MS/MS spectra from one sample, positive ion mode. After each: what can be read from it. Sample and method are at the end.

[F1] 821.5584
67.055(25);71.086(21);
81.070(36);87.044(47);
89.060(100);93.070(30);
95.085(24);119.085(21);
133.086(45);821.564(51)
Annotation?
Likely formula C41H82O14 ([M+Na]+, ion C41H82NaO14+). This ion alone may not settle the call. Estimated probability 0.70. Retention 487 s.
Annotated peaks: 67.055 C5H7+ | 71.086 C5H11+ | 81.070 C6H9+ | 87.044 C4H7O2+ | 89.060 C4H9O2+ | 93.070 C7H9+ | 95.085 C7H11+ | 119.085 C9H11+ | 821.564 C41H82NaO14+ (precursor)

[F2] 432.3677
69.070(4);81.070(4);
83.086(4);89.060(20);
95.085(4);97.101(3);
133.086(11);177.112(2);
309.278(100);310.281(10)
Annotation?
Composition C24H50NO5+; not identified further. Much of the strong signal is not assigned to this ion. Retention 489 s.

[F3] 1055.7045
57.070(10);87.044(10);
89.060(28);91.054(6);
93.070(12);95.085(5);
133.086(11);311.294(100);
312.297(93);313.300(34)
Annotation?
Likely formula C52H104O19 ([M+Na]+, ion C52H104NaO19+). This ion alone may not settle the call. Estimated probability 0.83. Retention 498 s.
Annotated peaks: 57.070 C4H9+ | 87.044 C4H7O2+ | 89.060 C4H9O2+ | 91.054 C7H7+ | 93.070 C7H9+ | 95.085 C7H11+ | 311.294 C20H39O2+

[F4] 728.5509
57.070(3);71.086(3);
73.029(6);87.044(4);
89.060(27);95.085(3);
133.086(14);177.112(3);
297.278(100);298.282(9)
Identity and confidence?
Likely formula C37H74O12 ([M+NH4]+, ion C37H78NO12+). Estimated probability 0.86. Retention 484 s.
Ranked candidates for C37H74O12 [M+NH4]+: CCCCCCCCCCCCCCCCC(=O)OCCOCCOCCOCCOCCOCCOCCOCCOCCOCCO (in silico): 19% | not listed: 81%
Annotated peaks: 73.029 C3H5O2+ | 87.044 C4H7O2+ | 89.060 C4H9O2+ | 297.278 C19H37O2+

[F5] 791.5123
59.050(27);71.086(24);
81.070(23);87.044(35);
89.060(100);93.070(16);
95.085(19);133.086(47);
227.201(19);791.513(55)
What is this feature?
By mass alone: 95.085 C7H11+, 93.070 C7H9+, 89.060 C4H9O2+, 87.044 C4H7O2+, 81.070 C6H9+, 71.086 C5H11+, 59.050 C3H7O+. Possible markers: 89.060 (polyethylene glycol unit). Retention 490 s.

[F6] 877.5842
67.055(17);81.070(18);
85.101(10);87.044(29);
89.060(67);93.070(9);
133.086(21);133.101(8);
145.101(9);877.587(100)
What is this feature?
By mass alone: 145.101 C11H13+, 93.070 C7H9+, 89.060 C4H9O2+, 87.044 C4H7O2+, 85.101 C6H13+, 81.070 C6H9+, 67.055 C5H7+. Possible markers: 89.060 (polyethylene glycol unit). Retention 474 s.

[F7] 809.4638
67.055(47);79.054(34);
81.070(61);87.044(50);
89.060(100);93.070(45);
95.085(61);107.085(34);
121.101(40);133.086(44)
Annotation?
By mass alone: 121.101 C9H13+, 107.085 C8H11+, 95.085 C7H11+, 93.070 C7H9+, 89.060 C4H9O2+, 87.044 C4H7O2+, 81.070 C6H9+, 79.054 C6H7+, 67.055 C5H7+. Possible markers: 89.060 (polyethylene glycol unit). Retention 477 s.

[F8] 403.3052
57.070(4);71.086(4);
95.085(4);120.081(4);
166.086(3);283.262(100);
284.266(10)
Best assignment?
Likely 2-[2-(2-hexadecanoyloxyethoxy)ethoxy]acetic acid, CCCCCCCCCCCCCCCC(=O)OCCOCCOCC(=O)O or a close isomer (C22H42O6, [M+H]+). Estimated probability 0.71. Retention 476 s.
Ranked candidates for C22H42O6 [M+H]+: 2-[2-(2-hexadecanoyloxyethoxy)ethoxy]acetic acid, CCCCCCCCCCCCCCCC(=O)OCCOCCOCC(=O)O: 71% | not listed: 29%
Annotated peaks: 95.085 C7H11+ | 283.262 C18H35O2+

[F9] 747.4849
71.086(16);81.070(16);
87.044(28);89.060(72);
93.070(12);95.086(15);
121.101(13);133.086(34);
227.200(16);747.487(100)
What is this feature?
Ion formula probably C37H72NaO13+. This ion alone may not settle the call. Estimated probability 0.70. Retention 492 s.
Annotated peaks: 71.086 C5H11+ | 81.070 C6H9+ | 87.044 C4H7O2+ | 89.060 C4H9O2+ | 93.070 C7H9+ | 95.086 C7H11+ | 121.101 C9H13+ | 227.200 C14H27O2+ | 747.487 C37H72NaO13+ (precursor)

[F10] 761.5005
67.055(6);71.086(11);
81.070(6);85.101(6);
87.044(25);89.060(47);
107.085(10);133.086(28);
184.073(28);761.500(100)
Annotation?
By mass alone: 107.085 C8H11+, 89.060 C4H9O2+, 87.044 C4H7O2+, 85.101 C6H13+, 81.070 C6H9+, 71.086 C5H11+, 67.055 C5H7+. Possible markers: 89.060 (polyethylene glycol unit). Retention 477 s.

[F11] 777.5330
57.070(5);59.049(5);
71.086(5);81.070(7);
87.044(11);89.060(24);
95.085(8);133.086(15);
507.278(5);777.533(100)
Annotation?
Likely formula C39H78O13 ([M+Na]+, ion C39H78NaO13+). This ion alone may not settle the call. Estimated probability 0.77. Retention 488 s.
Annotated peaks: 57.070 C4H9+ | 59.049 C3H7O+ | 71.086 C5H11+ | 81.070 C6H9+ | 87.044 C4H7O2+ | 89.060 C4H9O2+ | 95.085 C7H11+ | 507.278 C22H44NaO11+ | 777.533 C39H78NaO13+ (precursor)

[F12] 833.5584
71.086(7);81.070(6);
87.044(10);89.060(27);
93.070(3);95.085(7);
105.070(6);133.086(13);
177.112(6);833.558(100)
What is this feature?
Ion formula probably C42H82NaO14+. This ion alone may not settle the call. Estimated probability 0.70. Retention 475 s.
Annotated peaks: 71.086 C5H11+ | 81.070 C6H9+ | 87.044 C4H7O2+ | 89.060 C4H9O2+ | 93.070 C7H9+ | 95.085 C7H11+ | 105.070 C8H9+ | 177.112 C8H17O4+ | 833.558 C42H82NaO14+ (precursor)

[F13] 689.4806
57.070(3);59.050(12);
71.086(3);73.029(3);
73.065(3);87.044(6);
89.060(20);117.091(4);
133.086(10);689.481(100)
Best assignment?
By mass alone: 117.091 C6H13O2+, 89.060 C4H9O2+, 87.044 C4H7O2+, 73.065 C4H9O+, 73.029 C3H5O2+, 71.086 C5H11+, 59.050 C3H7O+, 57.070 C4H9+. Possible markers: 89.060 (polyethylene glycol unit). Tentative formulas, best first: C37H69O11+ (94% of fragment height). Retention 491 s.

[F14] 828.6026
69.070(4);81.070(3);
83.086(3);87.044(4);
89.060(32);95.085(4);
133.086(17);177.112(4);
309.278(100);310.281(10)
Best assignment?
Tentatively CCCCCCCCC=CCCCCCCCC(=O)OCCOCCOCCOCCOCCOCCOCCOCCOCCOCCOCCOCCO or a related isomer (C42H82O14, [M+NH4]+). Estimated probability 0.69. Retention 475 s.
Ranked candidates for C42H82O14 [M+NH4]+: CCCCCCCCC=CCCCCCCCC(=O)OCCOCCOCCOCCOCCOCCOCCOCCOCCOCCOCCOCCO: 69% | not listed: 31%
Annotated peaks: 69.070 C5H9+ | 87.044 C4H7O2+ | 89.060 C4H9O2+ | 309.278 C20H37O2+

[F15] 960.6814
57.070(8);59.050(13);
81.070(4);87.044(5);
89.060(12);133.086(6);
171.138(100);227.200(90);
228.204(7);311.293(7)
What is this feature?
By mass alone: 171.138 C10H19O2+, 89.060 C4H9O2+, 59.050 C3H7O+, 57.070 C4H9+. Retention 497 s.

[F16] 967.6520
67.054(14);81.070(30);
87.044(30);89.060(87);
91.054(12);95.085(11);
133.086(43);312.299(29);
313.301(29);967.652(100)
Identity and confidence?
Likely formula C48H96O17 ([M+Na]+, ion C48H96NaO17+). This ion alone may not settle the call. Estimated probability 0.74. Retention 501 s.
Annotated peaks: 67.054 C5H7+ | 81.070 C6H9+ | 87.044 C4H7O2+ | 89.060 C4H9O2+ | 91.054 C7H7+ | 95.085 C7H11+ | 967.652 C48H96NaO17+ (precursor)

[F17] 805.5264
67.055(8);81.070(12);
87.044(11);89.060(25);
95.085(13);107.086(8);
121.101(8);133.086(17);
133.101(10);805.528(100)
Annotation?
By mass alone: 121.101 C9H13+, 107.086 C8H11+, 95.085 C7H11+, 89.060 C4H9O2+, 87.044 C4H7O2+, 81.070 C6H9+, 67.055 C5H7+. Possible markers: 89.060 (polyethylene glycol unit). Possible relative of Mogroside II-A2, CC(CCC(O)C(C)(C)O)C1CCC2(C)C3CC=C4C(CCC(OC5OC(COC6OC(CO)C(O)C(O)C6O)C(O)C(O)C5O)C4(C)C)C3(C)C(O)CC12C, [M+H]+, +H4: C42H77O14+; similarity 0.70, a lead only. Retention 472 s.

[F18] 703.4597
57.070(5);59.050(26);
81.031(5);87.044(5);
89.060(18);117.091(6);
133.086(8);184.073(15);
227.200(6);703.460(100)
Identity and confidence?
By mass alone: 117.091 C6H13O2+, 89.060 C4H9O2+, 87.044 C4H7O2+, 59.050 C3H7O+, 57.070 C4H9+. Possible markers: 89.060 (polyethylene glycol unit). Retention 494 s.

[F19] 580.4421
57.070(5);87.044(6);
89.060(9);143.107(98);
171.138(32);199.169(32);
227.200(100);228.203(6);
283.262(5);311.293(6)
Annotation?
Likely CCCCCCCCCCCC(=O)OCCOCCOCCOCCOCCOCCOC(=O)CCCCC or a close isomer (C30H58O9, [M+NH4]+). Estimated probability 0.73. Retention 490 s.
Ranked candidates for C30H58O9 [M+NH4]+: CCCCCCCCCCCC(=O)OCCOCCOCCOCCOCCOCCOC(=O)CCCCC: 73% | not listed: 27%
Annotated peaks: 57.070 C4H9+ | 87.044 C4H7O2+ | 89.060 C4H9O2+ | 143.107 C8H15O2+ | 171.138 C10H19O2+ | 199.169 C12H23O2+ | 227.200 C14H27O2+ | 283.262 C18H35O2+ | 311.293 C20H39O2+

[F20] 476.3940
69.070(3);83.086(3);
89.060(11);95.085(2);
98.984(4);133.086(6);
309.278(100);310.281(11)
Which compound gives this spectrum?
Composition C26H54NO6+; not identified further. Much of the strong signal is not assigned to this ion. Retention 488 s.

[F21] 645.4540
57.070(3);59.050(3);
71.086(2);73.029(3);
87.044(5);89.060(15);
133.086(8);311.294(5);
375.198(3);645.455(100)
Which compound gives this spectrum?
Likely formula C33H66O10 ([M+Na]+, ion C33H66NaO10+). This ion alone may not settle the call. Estimated probability 0.82. Retention 493 s.
Annotated peaks: 57.070 C4H9+ | 59.050 C3H7O+ | 71.086 C5H11+ | 73.029 C3H5O2+ | 87.044 C4H7O2+ | 89.060 C4H9O2+ | 311.294 C20H39O2+ | 375.198 C16H32NaO8+ | 645.455 C33H66NaO10+ (precursor)

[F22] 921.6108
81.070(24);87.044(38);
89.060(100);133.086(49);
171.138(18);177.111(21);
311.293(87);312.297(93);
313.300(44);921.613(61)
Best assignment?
Likely formula C46H90O16 ([M+Na]+, ion C46H90NaO16+). This ion alone may not settle the call. Estimated probability 0.88. Retention 498 s.
Annotated peaks: 81.070 C6H9+ | 87.044 C4H7O2+ | 89.060 C4H9O2+ | 171.138 C10H19O2+ | 177.111 C8H17O4+ | 311.293 C20H39O2+ | 921.613 C46H90NaO16+ (precursor)

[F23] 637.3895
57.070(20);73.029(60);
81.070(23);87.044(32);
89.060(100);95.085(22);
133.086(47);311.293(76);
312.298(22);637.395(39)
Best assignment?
Ion formula probably C33H58NaO10+. This spectrum alone may not be enough to confirm it. Estimated probability 0.59. Retention 490 s.
Annotated peaks: 57.070 C4H9+ | 73.029 C3H5O2+ | 81.070 C6H9+ | 87.044 C4H7O2+ | 89.060 C4H9O2+ | 95.085 C7H11+ | 311.293 C20H39O2+ | 637.395 C33H58NaO10+ (precursor)

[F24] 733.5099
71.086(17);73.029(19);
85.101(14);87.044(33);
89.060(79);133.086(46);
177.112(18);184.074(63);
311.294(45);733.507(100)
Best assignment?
By mass alone: 89.060 C4H9O2+, 87.044 C4H7O2+, 85.101 C6H13+, 73.029 C3H5O2+, 71.086 C5H11+. Possible markers: 89.060 (polyethylene glycol unit). Tentative formulas, best first: C39H73O12+ (90% of fragment height); C38H74N2O9P+ (97% of fragment height); C40H69N4O8+ (97% of fragment height). Retention 485 s.

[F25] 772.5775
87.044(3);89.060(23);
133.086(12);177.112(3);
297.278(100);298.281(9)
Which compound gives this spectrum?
Likely formula C39H78O13 ([M+NH4]+, ion C39H82NO13+). Estimated probability 0.83. Retention 489 s.
Ranked candidates for C39H78O13 [M+NH4]+: CCCCCCCCCCCCCCCCC(=O)OCCOCCOCCOCCOCCOCCOCCOCCOCCOCCOCCO (in silico): 19% | not listed: 81%
Annotated peaks: 89.060 C4H9O2+ | 297.278 C19H37O2+

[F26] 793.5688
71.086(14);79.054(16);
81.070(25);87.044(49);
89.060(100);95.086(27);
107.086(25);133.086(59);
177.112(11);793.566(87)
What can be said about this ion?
By mass alone: 107.086 C8H11+, 95.086 C7H11+, 89.060 C4H9O2+, 87.044 C4H7O2+, 81.070 C6H9+, 79.054 C6H7+, 71.086 C5H11+. Possible markers: 89.060 (polyethylene glycol unit). Retention 489 s.

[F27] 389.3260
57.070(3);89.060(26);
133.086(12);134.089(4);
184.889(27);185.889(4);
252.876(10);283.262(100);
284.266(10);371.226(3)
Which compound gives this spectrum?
Tentatively 2-[2-(2-hydroxyethoxy)ethoxy]ethyl hexadecanoate, CCCCCCCCCCCCCCCC(=O)OCCOCCOCCO or a related isomer (C22H44O5, [M+H]+). Likely class: Fatty Acyls. Estimated probability 0.53. Retention 483 s.
Ranked candidates for C22H44O5 [M+H]+: 2-[2-(2-hydroxyethoxy)ethoxy]ethyl hexadecanoate, CCCCCCCCCCCCCCCC(=O)OCCOCCOCCO: 53% | not listed: 47%
Annotated peaks: 283.262 C18H35O2+

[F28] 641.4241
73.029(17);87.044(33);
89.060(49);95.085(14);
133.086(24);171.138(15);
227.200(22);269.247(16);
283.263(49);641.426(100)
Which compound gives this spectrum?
Tentative formulas, best first: C35H61O10+ (94% of fragment height). Top candidate: [M+H]+ of C35H60O10. If C35H61O10+: main product ions: 283.263 C18H35O2+, 269.247 C17H33O2+, 227.200 C14H27O2+, 171.138 C10H19O2+, 95.085 C7H11+, 87.044 C4H7O2+, 73.029 C3H5O2+. Retention 479 s.

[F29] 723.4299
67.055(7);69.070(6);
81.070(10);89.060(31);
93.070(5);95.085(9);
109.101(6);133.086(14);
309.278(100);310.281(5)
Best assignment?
Ion formula probably C39H63O12+. A better scan would help confirm this. Estimated probability 0.76. Retention 477 s.
Annotated peaks: 67.055 C5H7+ | 69.070 C5H9+ | 81.070 C6H9+ | 89.060 C4H9O2+ | 93.070 C7H9+ | 95.085 C7H11+ | 109.101 C8H13+ | 309.278 C20H37O2+

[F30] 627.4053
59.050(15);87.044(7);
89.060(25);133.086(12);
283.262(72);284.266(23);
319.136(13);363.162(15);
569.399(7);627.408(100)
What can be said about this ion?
Ion formula probably C32H60NaO10+. Estimated probability 0.59. Retention 479 s.
Ranked candidates for C32H60O10 [M+Na]+: Tween 80, CCCCCCCCC=CCCCCCCCC(=O)OCCOCC(OCCO)C1OCC(OCCO)C1OCCO: 14% | CCCCCCCCC=CCCCCCCCC(=O)OCCOCCOCCOCCOCCOCCOCC(=O)O (in silico): 3% | not listed: 83%
Annotated peaks: 59.050 C3H7O+ | 87.044 C4H7O2+ | 89.060 C4H9O2+ | 283.262 C18H35O2+ | 319.136 C12H24NaO8+ | 363.162 C14H28NaO9+ | 627.408 C32H60NaO10+ (precursor)

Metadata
Organism or sample type: Homo sapiens
Acquired on: Q Exactive
Study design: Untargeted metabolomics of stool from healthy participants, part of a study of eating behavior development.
Extract: ethanol-water (9:1)
Material: stool
Method: C18 RP-UHPLC, Q Exactive, positive mode
Clinical group: healthy
Dataset: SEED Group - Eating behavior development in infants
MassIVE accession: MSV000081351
